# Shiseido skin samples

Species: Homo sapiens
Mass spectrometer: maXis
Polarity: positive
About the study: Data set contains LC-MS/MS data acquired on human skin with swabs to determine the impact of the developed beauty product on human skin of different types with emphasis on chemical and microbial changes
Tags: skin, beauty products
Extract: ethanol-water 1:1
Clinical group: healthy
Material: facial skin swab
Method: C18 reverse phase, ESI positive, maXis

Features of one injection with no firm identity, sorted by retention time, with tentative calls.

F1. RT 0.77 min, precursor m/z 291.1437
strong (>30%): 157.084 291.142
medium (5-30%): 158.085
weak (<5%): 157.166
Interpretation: Ion formula probably C11H24NaO7+. Another ion of the same compound would help confirm this.
Assigned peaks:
- 157.084 = C6H14NaO3+
- 291.142 = C11H24NaO7+ (precursor)

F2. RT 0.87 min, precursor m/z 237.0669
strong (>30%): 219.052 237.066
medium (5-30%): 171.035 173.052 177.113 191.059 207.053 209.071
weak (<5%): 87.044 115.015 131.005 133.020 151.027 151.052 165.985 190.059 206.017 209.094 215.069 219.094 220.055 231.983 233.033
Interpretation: Ion formula probably C14H9N2O2+. This scan alone may not settle the call.

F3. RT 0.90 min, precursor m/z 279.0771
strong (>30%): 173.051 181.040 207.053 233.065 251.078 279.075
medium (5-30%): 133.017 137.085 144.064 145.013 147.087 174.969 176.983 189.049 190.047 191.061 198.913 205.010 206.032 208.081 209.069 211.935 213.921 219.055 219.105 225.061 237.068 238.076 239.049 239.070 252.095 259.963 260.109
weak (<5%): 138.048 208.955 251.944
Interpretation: Ion formula probably C16H11N2O3+. This scan alone may not settle the call.
